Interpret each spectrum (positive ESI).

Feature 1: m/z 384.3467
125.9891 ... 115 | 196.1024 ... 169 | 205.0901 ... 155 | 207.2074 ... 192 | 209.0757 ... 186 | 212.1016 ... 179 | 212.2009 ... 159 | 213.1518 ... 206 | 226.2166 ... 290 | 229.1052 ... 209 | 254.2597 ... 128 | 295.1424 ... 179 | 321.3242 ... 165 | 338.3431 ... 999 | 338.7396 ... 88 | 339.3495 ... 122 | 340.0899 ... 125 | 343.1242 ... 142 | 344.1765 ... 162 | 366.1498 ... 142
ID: [M+H]+ of C23H45NO3; a weak lead is 4-hydroxy-1-octadecylpyrrolidine-2-carboxylic acid, CCCCCCCCCCCCCCCCCCN1CC(O)CC1C(=O)O or something close to it. It comes off at 466 s.

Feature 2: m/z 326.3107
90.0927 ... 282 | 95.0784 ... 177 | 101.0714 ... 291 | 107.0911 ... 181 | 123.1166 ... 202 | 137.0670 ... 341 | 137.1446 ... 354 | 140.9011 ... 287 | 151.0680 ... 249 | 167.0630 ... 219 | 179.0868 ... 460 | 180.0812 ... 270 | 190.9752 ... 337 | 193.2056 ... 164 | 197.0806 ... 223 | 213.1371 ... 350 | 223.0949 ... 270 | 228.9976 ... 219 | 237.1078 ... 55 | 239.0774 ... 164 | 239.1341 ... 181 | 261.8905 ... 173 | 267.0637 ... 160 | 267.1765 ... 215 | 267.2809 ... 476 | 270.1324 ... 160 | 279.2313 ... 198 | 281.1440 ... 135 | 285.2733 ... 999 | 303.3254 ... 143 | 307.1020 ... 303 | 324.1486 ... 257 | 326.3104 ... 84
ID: Fragments with one fitting formula: 123.1166 C9H15+, 101.0714 C4H9N2O+. No confident formula. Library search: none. It comes off at 494 s.

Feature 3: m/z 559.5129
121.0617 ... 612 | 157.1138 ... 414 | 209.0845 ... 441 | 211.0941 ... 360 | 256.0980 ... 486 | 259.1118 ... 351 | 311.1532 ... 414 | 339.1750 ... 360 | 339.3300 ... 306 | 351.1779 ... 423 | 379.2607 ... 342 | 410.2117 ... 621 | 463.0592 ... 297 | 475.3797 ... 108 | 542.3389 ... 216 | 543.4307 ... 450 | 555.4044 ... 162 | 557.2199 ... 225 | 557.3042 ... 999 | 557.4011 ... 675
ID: Tentative composition C34H68N2NaO2+. This ion alone may not settle the call. It comes off at 505 s.

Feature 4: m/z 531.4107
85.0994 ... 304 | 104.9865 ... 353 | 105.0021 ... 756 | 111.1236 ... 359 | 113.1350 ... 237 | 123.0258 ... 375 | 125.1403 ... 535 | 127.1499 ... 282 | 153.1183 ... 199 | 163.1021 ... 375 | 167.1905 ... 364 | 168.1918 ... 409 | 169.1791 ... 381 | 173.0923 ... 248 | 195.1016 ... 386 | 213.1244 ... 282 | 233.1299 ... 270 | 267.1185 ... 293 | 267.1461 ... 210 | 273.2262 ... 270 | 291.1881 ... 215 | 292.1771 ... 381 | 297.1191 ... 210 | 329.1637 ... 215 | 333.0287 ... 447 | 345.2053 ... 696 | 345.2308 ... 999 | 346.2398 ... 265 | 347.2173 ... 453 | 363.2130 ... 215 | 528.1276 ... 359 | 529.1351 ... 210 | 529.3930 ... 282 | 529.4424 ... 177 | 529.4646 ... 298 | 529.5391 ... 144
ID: Tentative composition C30H59O5S+. A better scan would help confirm this. Much of the strong signal is not assigned to this ion. It comes off at 554 s.

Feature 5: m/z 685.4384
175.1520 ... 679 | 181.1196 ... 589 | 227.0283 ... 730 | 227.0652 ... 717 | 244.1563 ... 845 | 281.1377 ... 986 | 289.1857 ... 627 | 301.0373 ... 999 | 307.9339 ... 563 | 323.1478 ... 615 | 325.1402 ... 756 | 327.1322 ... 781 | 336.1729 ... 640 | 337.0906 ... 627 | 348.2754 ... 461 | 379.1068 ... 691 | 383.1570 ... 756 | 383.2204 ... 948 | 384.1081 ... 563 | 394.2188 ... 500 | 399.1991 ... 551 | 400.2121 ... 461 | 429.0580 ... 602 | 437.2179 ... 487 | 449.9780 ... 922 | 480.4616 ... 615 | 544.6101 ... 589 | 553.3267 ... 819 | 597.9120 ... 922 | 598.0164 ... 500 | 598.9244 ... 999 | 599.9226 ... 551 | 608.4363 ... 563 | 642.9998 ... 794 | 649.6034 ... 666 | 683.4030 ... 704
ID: Tentative composition C42H63NaO4P+. This ion alone may not settle the call. It comes off at 565 s.

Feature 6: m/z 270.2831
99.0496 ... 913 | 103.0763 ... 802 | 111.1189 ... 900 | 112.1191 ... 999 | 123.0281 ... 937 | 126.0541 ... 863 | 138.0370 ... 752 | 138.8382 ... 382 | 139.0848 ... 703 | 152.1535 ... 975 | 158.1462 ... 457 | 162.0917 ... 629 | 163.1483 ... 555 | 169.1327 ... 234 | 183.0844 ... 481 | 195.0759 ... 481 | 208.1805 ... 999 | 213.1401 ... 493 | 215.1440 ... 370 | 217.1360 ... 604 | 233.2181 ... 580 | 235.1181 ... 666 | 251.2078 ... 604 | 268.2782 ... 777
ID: No confident formula. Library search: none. It comes off at 567 s.

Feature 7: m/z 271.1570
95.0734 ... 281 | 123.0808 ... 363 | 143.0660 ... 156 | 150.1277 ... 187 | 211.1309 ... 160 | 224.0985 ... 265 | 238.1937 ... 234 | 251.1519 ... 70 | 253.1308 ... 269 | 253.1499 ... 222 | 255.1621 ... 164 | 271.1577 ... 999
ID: Precursor loses HF to 251.1519. Fragments with one fitting formula: 150.1277 C10H16N+. No confident formula. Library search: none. It comes off at 580 s.

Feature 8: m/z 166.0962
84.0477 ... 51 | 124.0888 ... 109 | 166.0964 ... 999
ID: Likely formula C8H11N3O ([M+H]+, ion C8H12N3O+). It comes off at 587 s.

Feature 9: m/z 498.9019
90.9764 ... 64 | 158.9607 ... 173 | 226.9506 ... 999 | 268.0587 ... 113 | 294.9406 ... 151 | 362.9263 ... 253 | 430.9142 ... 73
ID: Reads as inorganic or metal-containing ion. It comes off at 596 s.

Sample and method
Acquired on: maXis
Run type: blank
Title: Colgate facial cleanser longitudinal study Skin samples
